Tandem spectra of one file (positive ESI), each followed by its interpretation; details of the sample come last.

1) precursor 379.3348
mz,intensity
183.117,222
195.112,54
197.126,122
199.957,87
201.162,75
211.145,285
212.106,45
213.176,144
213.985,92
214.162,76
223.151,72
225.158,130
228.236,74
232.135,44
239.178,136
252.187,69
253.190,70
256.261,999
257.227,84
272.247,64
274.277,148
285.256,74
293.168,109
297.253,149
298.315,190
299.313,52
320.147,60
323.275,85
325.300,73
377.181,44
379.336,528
Ion formula probably C28H43+. This scan alone may not settle the call. Much of the strong signal is not assigned to this ion. Eluted at 10.0 min.

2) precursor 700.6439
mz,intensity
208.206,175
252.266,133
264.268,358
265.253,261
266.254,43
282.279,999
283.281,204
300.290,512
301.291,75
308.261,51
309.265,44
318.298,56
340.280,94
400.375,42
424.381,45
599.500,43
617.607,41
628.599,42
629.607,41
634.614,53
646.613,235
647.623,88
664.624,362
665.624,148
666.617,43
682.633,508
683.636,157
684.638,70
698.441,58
C42H86NO6+; most likely C42H85NO6 as [M+H]+. No structure assigned. Class: Sphingolipids. Confidence 0.98. Eluted at 10.0 min.
Peak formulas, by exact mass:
  208.206 C14H26N+
  264.268 C18H34N+
  265.253 C18H33O+
  282.279 C18H36NO+
  300.290 C18H38NO2+
  629.607 C39H81O5+
  634.614 C41H80NO3+
  646.613 C42H80NO3+
  664.624 C42H82NO4+
  682.633 C42H84NO5+

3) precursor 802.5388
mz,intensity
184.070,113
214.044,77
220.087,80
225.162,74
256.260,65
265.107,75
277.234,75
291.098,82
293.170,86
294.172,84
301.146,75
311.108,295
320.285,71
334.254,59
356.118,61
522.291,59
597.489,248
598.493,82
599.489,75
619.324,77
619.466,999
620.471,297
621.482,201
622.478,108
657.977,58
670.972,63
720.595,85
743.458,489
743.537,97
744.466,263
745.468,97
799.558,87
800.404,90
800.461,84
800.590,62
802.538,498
A weak lead: PC 38:7;O, C46H78NO9P, [M+H-H2O]+. Confidence 0.58. Eluted at 10.0 min.
Peak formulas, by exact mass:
  225.162 C10H26O3P+
  265.107 C14H17O5+
  291.098 C12H20O6P+
  311.108 C22H15O2+
  334.254 C24H32N+
  597.489 C39H65O4+
  619.466 C34H68O7P+
  621.482 C34H70O7P+
  622.478 C33H69NO7P+
  743.537 C45H76O6P+
  802.538 C46H77NO8P+ precursor

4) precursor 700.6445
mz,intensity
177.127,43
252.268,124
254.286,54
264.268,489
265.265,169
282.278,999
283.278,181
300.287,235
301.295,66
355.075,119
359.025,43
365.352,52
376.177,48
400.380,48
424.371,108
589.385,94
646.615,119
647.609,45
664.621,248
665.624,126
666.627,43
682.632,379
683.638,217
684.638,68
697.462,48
C42H86NO6+; most likely C42H85NO6 as [M+H]+. No structure assigned. Class: Sphingolipids. Confidence 0.95. Eluted at 9.9 min.
Peak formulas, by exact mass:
  177.127 C12H17O+
  252.268 C17H34N+
  264.268 C18H34N+
  282.278 C18H36NO+
  646.615 C42H80NO3+
  664.621 C42H82NO4+
  682.632 C42H84NO5+

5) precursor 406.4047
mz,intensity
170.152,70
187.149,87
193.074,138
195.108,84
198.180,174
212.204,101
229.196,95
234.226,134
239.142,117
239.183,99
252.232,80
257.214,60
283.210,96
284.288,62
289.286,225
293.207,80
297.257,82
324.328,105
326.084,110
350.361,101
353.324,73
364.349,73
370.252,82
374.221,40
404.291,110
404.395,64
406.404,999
Ion formula probably C27H52NO+. This scan alone may not settle the call. Eluted at 10.0 min.

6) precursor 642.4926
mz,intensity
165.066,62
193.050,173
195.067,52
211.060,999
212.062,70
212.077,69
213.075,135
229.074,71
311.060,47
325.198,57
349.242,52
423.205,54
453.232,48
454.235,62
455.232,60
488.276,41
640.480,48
Ion formula probably C36H68NO8+. Another ion of the same compound would help confirm this. Confidence 0.67. Eluted at 10.4 min.
Peak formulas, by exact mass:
  193.050 C10H9O4+
  211.060 C10H11O5+
  212.077 C6H14NO7+
  213.075 C10H13O5+

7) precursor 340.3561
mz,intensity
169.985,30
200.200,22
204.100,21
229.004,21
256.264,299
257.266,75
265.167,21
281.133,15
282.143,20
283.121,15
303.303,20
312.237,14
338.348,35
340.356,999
Composition C22H46NO+; not identified further. This scan alone may not settle the call. Confidence 0.91. Eluted at 9.9 min.
Peak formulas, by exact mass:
  256.264 C16H34NO+
  340.356 C22H46NO+ precursor

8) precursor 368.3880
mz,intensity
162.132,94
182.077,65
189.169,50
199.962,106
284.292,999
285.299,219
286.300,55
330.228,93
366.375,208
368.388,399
Composition C24H50NO+; not identified further. This scan alone may not settle the call. Much of the strong signal is not assigned to this ion. Eluted at 10.4 min.

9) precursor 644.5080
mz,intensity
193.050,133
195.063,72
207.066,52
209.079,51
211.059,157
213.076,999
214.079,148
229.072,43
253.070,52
Ion formula probably C36H70NO8+. This scan alone may not settle the call. Confidence 0.69. Eluted at 10.3 min.
Peak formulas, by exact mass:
  193.050 C10H9O4+
  213.076 C10H13O5+
  253.070 C12H13O6+

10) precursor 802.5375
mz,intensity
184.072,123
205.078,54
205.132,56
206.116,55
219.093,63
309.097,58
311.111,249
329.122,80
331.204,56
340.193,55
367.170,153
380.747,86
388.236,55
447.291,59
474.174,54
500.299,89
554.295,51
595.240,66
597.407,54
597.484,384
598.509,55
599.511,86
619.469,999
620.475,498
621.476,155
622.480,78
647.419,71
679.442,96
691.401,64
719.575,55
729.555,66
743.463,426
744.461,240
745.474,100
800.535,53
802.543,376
Likely the lipid PC 36:5 (C44H78NO8P, [M+Na]+). This scan alone may not settle the call. Confidence 0.74. Eluted at 10.0 min.
Peak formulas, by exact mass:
  367.170 C26H23O2+
  647.419 C41H60O4P+
  743.463 C41H69NaO8P+
  745.474 C41H71NaO8P+
  802.543 C44H78NNaO8P+ precursor

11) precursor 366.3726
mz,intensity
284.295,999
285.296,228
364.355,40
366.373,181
Likely N-cyclohexyloctadecanamide, CCCCCCCCCCCCCCCCCC(=O)NC1CCCCC1 or a close isomer (C24H47NO, [M+H]+). This scan alone may not settle the call. Confidence 0.73. Eluted at 10.0 min.
Candidates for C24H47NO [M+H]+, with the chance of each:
  N-cyclohexyloctadecanamide, CCCCCCCCCCCCCCCCCC(=O)NC1CCCCC1, p=0.73
  none of these, p=0.27
Peak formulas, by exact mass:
  284.295 C18H38NO+
  366.373 C24H48NO+ precursor

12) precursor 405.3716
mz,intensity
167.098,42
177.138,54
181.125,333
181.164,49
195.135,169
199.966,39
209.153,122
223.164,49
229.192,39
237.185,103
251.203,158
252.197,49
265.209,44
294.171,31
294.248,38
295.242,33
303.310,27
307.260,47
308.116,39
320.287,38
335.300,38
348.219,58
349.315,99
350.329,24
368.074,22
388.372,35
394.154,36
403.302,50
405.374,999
Composition C27H49O2+; not identified further. This scan alone may not settle the call. Eluted at 10.2 min.

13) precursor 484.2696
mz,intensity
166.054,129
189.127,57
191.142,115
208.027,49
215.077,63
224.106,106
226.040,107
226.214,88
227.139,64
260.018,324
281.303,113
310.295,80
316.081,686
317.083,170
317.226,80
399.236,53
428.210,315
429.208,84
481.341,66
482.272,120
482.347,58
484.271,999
Ion formula probably C29H34N5O2+. This scan alone may not settle the call. Eluted at 10.2 min.

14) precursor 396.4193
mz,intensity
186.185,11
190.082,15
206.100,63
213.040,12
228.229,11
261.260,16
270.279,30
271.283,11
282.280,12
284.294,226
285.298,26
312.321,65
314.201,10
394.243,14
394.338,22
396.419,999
Tentatively N-octyloctadecanamide, CCCCCCCCCCCCCCCCCC(=O)NCCCCCCCC or a related isomer (C26H53NO, [M+H]+). Confidence 0.52. Eluted at 10.3 min.
Candidates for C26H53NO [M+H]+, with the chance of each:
  N-octyloctadecanamide, CCCCCCCCCCCCCCCCCC(=O)NCCCCCCCC, p=0.37
  16-methyl-N-octylheptadecanamide, CCCCCCCCNC(=O)CCCCCCCCCCCCCCC(C)C, p=0.03
  none of these, p=0.60
Peak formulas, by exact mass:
  186.185 C11H24NO+
  270.279 C17H36NO+
  282.280 C18H36NO+
  284.294 C18H38NO+
  396.419 C26H54NO+ precursor

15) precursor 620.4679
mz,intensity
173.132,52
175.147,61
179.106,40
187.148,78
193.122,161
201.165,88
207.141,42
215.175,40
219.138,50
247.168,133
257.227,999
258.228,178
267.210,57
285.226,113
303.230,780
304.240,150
C40H62NO4+; most likely C40H58O4 as [M+NH4]+. No structure assigned. Confidence 0.73. Eluted at 10.1 min.
Peak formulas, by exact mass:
  173.132 C13H17+
  175.147 C13H19+
  179.106 C11H15O2+
  187.148 C14H19+
  193.122 C12H17O2+
  219.138 C14H19O2+
  247.168 C16H23O2+
  257.227 C19H29+
  267.210 C20H27+
  304.240 C20H32O2+•

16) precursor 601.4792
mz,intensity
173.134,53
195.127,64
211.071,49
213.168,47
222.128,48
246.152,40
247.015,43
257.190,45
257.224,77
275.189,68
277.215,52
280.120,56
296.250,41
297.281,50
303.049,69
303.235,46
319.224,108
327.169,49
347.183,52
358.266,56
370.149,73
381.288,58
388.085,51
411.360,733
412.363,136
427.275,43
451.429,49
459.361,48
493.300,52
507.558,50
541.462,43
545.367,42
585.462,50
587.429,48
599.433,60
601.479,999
Ion formula probably C36H66NaO5+. Eluted at 10.1 min.
Peak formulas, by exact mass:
  257.190 C18H25O+
  277.215 C18H29O2+
  319.224 C18H32NaO3+
  347.183 C18H28NaO5+
  411.360 C27H48NaO+
  541.462 C36H61O3+
  601.479 C36H66NaO5+ precursor

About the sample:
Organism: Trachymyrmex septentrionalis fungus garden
Acquired on: maXis
Study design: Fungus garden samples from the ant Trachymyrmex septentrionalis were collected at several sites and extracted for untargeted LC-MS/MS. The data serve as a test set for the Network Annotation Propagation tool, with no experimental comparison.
Extract: dichloromethane/methanol
Method: C18 reversed phase, ESI, maXis Q-TOF
Material: fungus garden
Title: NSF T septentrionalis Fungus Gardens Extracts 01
